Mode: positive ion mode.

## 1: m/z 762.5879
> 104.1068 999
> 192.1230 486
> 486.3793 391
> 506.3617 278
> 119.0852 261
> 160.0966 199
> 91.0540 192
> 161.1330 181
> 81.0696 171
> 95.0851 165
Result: Low-mass fragments fit 161.1330 C12H17+, 160.0966 C7H14NO3+, 119.0852 C9H11+, 104.1068 C5H14NO+, 95.0851 C7H11+, 91.0540 C7H7+, 81.0696 C6H9+. Formula: undetermined. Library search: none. Eluted at 20.8 min.

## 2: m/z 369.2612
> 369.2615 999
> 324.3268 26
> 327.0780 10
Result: Composition C19H38NaO5+; not identified further. This ion alone may not settle the call. Eluted at 20.8 min.

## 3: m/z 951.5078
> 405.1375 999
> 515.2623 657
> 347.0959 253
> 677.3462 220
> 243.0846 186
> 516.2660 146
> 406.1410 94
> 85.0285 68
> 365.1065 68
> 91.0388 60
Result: Low-mass fragments fit 91.0388 C3H7O3+, 85.0285 C4H5O2+. Formula: undetermined. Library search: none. Eluted at 20.8 min.

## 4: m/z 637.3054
> 337.0243 999 = C11H15O8P2+
> 393.0871 583 = C15H23O8P2+
> 394.0902 245
> 338.0278 242
> 525.1811 228 = C25H35O8P2+
> 147.1171 226 = C11H15+
> 526.1848 213
> 239.0474 139 = C11H12O4P+
> 469.1194 135
> 582.2677 135 = C33H44O5P2+•
Result: Likely formula C33H50O8P2 ([M+H]+, ion C33H51O8P2+). (p = 0.77). Eluted at 20.9 min.
Possible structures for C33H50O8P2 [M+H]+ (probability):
  CC(C)(C)c1ccc(OP2(=O)OCC3(CO2)COP(=O)(Oc2ccc(C(C)(C)C)cc2C(C)(C)C)OC3)c(C(C)(C)C)c1, p=48%
  none of these, p=52%

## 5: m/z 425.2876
> 425.2878 999 = precursor
> 339.1927 32
> 109.1009 26 = C8H13+
> 135.1173 19 = C10H15+
> 95.0857 18 = C7H11+
> 107.0859 17 = C8H11+
> 83.0860 17 = C6H11+
> 123.1171 16 = C9H15+
> 119.0857 14 = C9H11+
> 121.1019 13 = C9H13+
Result: Best ion formula, uncertain: C22H42NaO6+. This ion alone may not settle the call. (p = 0.81). Eluted at 20.9 min.

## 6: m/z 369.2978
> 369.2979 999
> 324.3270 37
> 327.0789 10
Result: Composition C20H42NaO4+; not identified further. This ion alone may not settle the call. Eluted at 20.9 min.

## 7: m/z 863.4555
> 738.4307 999 = C41H63NaO10+•
> 395.2190 592 = C23H32NaO4+
> 737.4277 560 = C43H61O10+
> 694.4348 467
> 693.4311 328
> 393.2462 217
> 521.3020 214 = C34H42NaO3+
> 738.2923 213
> 365.1625 190
> 393.1597 182 = C13H29O13+
Result: Likely formula C47H68O13 ([M+Na]+, ion C47H68NaO13+). This ion alone may not settle the call. (p = 0.89). Eluted at 21.0 min.

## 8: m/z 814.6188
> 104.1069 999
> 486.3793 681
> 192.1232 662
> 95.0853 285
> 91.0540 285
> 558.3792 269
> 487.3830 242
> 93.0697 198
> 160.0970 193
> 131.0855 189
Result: Low-mass fragments fit 160.0970 C7H14NO3+, 131.0855 C10H11+, 104.1069 C5H14NO+, 95.0853 C7H11+, 93.0697 C7H9+, 91.0540 C7H7+. Formula: undetermined. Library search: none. Eluted at 21.1 min.

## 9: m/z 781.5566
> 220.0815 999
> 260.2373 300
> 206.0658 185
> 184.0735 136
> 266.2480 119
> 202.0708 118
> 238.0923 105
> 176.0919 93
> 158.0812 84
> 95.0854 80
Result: Low-mass fragments fit 158.0812 C7H12NO3+, 95.0854 C7H11+. Formula: undetermined. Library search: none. Eluted at 21.1 min.

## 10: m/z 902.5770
> 144.0656 999 = C6H10NO3+
> 190.0711 614 = C7H12NO5+
> 130.0499 585 = C5H8NO3+
> 134.0812 209 = C5H12NO3+
> 116.0705 151 = C5H10NO2+
> 102.0549 66 = C4H8NO2+
> 98.0600 50 = C5H8NO+
> 74.0597 37
> 145.0685 35
> 146.0809 33
Result: Best ion formula, uncertain: C55H76N5O6+. This ion alone may not settle the call. (p = 0.51). Eluted at 21.2 min.

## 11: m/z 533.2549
> 515.2448 999 = C33H31N4O2+ (H2O lost)
> 516.2478 347
> 533.2552 282 = precursor
> 515.1829 86
> 505.2629 83
> 500.2216 76
> 515.1494 59
> 518.2314 34
> 501.2254 34
> 487.2534 30
Result: Likely formula C33H32N4O3 ([M+H]+, ion C33H33N4O3+). This scan alone may not settle the call. (p = 0.75). Eluted at 21.3 min.

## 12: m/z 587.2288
> 511.2134 999 = C33H27N4O2+ (C2H4O3 lost)
> 483.2182 783
> 527.2239 480
> 484.2247 461
> 543.2570 360
> 482.2102 339
> 512.2187 316
> 455.2231 225
> 500.2346 207 = C33H30N3O2+ (C2HNO3 lost)
> 528.2277 205
Result: Best ion formula, uncertain: C35H31N4O5+. (p = 0.51). Eluted at 21.4 min.
Possible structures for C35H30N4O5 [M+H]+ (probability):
  C=CC1=C(C)c2cc3[nH]c(cc4nc(c5c6[nH]c(cc1n2)c(C)c6C(O)=C5C(=O)OC)C(C=CC(=O)O)=C4C)c(C)c3C=C, p=30%
  C=CC1=C(C)c2cc3[nH]c(c(C=CC4OO4)c3C)c3c4nc(cc5[nH]c(cc1n2)c(C)c5C=C)C(C)=C4C(=O)C3C(=O)OC, p=10%
  none of these, p=60%

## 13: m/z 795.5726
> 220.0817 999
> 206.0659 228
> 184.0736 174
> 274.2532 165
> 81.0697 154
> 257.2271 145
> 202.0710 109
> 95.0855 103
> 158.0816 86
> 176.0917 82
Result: Low-mass fragments fit 158.0816 C7H12NO3+, 95.0855 C7H11+, 81.0697 C6H9+. Formula: undetermined. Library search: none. Eluted at 21.4 min.

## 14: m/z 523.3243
> 463.3037 999 = C25H44NaO6+ (C2H4O2 lost)
> 381.3004 671 = C23H41O4+
> 403.2827 340 = C23H40NaO4+
> 365.2668 328 = C20H38NaO4+
> 523.3284 263 = precursor
> 159.0655 242 = C7H11O4+
> 464.3070 146
> 265.2523 146 = C18H33O+
> 95.0854 103 = C7H11+
> 181.0473 89 = C7H10NaO4+
Result: Likely formula C27H48O8 ([M+Na]+, ion C27H48NaO8+). (p = 0.96). Eluted at 21.4 min.
Possible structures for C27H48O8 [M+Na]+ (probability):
  2,3-diacetyloxypropyl 12-acetyloxyoctadecanoate, CCCCCCC(CCCCCCCCCCC(=O)OCC(COC(C)=O)OC(C)=O)OC(C)=O, p=30%
  1,3-diacetyloxypropan-2-yl 12-acetyloxyoctadecanoate, CCCCCCC(CCCCCCCCCCC(=O)OC(COC(C)=O)COC(C)=O)OC(C)=O, p=13%
  CCCCCCCC(CCCCCCCCCC(=O)OCC(COC(C)=O)OC(C)=O)OC(C)=O, p=10%
  2,3-diacetyloxypropyl 10-acetyloxyoctadecanoate, CCCCCCCCC(CCCCCCCCC(=O)OCC(COC(C)=O)OC(C)=O)OC(C)=O, p=5%
  2,3-diacetyloxypropyl 3-acetyloxyoctadecanoate, CCCCCCCCCCCCCCCC(CC(=O)OCC(COC(C)=O)OC(C)=O)OC(C)=O, p=4%
  none of these, p=38%

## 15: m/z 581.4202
> 581.4214 999 = precursor
> 489.3715 219 = C34H49O2+ (C3H8O3 lost)
> 159.1158 161
> 227.1796 142 = C17H23+
> 147.1170 141 = C11H15+
> 173.1317 133 = C13H17+
> 171.1163 132 = C13H15+
> 109.1004 130 = C8H13+
> 145.1004 126 = C11H13+
> 133.1009 120 = C10H13+
Result: Best ion formula, uncertain: C37H57O5+. (p = 0.83). Eluted at 21.5 min.

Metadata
Source given for the study: environmental samples
Mass spectrometer: Q Exactive
Preparation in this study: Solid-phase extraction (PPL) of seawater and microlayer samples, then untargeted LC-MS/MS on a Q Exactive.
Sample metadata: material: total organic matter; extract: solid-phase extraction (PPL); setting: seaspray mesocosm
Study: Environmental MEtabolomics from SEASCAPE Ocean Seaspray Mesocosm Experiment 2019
